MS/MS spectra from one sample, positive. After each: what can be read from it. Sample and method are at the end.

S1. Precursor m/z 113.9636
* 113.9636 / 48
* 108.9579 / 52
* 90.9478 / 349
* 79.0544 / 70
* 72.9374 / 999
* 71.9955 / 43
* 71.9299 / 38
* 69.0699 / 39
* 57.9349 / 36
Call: Likely iron adduct ion: FeC2H4NO+. Eluted at 643 s.

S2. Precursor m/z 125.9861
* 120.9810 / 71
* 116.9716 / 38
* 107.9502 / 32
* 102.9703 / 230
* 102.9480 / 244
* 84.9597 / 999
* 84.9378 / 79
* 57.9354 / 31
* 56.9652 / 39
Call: Reads as inorganic or metal-containing ion. Eluted at 574 s.

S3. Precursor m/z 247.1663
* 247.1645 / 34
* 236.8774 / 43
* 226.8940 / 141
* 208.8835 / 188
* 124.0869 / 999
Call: Possibly a dimer of the ion at 124.0869. No confident formula. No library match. Eluted at 635 s.

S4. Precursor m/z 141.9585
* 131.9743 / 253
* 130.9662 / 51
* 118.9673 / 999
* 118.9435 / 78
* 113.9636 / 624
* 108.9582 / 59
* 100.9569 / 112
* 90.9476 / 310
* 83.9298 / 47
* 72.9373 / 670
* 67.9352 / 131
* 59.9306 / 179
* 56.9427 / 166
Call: Reads as inorganic or metal-containing ion. Eluted at 610 s.

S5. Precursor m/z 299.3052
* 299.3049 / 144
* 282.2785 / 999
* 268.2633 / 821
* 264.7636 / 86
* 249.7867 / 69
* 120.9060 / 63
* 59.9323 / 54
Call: Ion C18H39N2O+, likely [M+H]+ of C18H38N2O; structure open. Eluted at 626 s.
Ranked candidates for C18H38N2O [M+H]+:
- 0.11 N-(2-aminoethyl)hexadecanamide, CCCCCCCCCCCCCCCC(=O)NCCN
- 0.89 something else
Peaks:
- m/z 268.2633 C17H34NO+ loss of CH5N
- m/z 282.2785 C18H36NO+ loss of NH3
- m/z 299.3049 C18H39N2O+ precursor

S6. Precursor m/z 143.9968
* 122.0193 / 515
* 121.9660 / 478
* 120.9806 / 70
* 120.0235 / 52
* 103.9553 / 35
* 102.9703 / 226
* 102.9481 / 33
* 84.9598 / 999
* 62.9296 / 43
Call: Reads as inorganic or metal-containing ion. Eluted at 592 s.

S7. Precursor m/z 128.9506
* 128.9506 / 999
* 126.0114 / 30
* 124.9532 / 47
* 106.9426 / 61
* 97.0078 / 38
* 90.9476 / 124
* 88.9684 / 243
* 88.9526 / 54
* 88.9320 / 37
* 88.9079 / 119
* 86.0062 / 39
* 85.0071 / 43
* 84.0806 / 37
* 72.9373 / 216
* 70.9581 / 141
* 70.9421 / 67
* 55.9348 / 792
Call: Reads as inorganic or metal-containing ion. Eluted at 599 s.

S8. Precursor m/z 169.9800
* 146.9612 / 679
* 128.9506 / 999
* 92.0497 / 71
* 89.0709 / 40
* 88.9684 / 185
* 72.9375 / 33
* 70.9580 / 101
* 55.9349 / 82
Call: Reads as inorganic or metal-containing ion. Eluted at 610 s.

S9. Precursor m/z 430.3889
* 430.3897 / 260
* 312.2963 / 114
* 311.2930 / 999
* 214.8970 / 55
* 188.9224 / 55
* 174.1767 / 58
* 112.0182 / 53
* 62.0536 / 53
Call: Best ion formula, uncertain: C25H52NO4+. Eluted at 618 s.
Peaks:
- m/z 311.2930 C20H39O2+
- m/z 430.3897 C25H52NO4+ precursor

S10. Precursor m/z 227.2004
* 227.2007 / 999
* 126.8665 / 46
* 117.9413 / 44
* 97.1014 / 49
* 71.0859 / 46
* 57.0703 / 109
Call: Ion C14H27O2+, likely [M+H]+ of C14H26O2; structure open. Eluted at 637 s.
Peaks:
- m/z 57.0703 C4H9+
- m/z 71.0859 C5H11+
- m/z 97.1014 C7H13+
- m/z 227.2007 C14H27O2+ precursor

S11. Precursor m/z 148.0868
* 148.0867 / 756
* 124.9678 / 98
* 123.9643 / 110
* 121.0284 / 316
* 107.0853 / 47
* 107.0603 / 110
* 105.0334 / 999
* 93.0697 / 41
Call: Best ion formula, uncertain: C8H10N3+. This spectrum alone may not be enough to confirm it. Eluted at 627 s.

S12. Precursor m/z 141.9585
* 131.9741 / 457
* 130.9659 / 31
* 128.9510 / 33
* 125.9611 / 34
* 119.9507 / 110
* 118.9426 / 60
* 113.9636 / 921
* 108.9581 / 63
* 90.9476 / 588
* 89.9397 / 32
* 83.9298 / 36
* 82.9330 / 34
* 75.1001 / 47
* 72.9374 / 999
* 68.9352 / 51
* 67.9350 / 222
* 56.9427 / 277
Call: Reads as inorganic or metal-containing ion. Eluted at 565 s.

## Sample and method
Instrument: Q Exactive
Method: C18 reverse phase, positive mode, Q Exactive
Run type: blank
Data set: ONR Primary - plasma
